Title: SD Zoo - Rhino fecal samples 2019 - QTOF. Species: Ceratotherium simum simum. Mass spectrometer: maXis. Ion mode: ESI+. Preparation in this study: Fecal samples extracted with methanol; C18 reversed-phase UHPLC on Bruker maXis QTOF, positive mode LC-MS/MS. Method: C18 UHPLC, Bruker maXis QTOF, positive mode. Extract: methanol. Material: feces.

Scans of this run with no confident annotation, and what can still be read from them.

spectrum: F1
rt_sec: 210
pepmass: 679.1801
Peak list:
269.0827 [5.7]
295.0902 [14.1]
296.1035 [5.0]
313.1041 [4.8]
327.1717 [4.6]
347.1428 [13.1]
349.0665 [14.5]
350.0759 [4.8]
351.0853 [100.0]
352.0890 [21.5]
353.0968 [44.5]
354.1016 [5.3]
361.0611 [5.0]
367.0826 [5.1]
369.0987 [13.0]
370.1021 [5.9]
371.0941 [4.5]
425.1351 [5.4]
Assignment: Tentative composition C36H32NaO12+.

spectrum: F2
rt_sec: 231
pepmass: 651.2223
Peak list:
147.0443 [6.2] C9H7O2+
287.1396 [6.5]
305.1494 [10.8] C19H22NaO2+
315.1240 [4.7] C18H19O5+
333.0673 [7.6]
334.0694 [6.0]
335.0678 [4.1]
337.1053 [100.0]
338.1108 [18.5]
367.2081 [8.6]
Assignment: C36H36NaO10+; most likely C18H18O5 as [2M+Na]+. No structure assigned. This ion alone may not settle the call.

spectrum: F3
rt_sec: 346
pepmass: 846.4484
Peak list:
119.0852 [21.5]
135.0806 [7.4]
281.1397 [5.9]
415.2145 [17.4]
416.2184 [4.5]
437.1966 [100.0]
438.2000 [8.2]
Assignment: Small ions: 135.0806 C9H11O+, 119.0852 C9H11+. No formula scored well. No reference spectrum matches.

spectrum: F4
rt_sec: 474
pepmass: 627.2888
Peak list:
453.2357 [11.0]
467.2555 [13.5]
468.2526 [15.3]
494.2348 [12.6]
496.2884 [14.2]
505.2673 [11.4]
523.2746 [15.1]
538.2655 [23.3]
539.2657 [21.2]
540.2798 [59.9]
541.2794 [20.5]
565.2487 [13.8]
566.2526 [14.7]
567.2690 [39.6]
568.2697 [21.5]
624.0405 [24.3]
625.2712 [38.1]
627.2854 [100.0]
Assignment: Mass differences fit C2H4O2 to 567.2690. Ranked ion formulas (unconfirmed): C33H43N2O10+ (score 0.28, explains 89%). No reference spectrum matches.
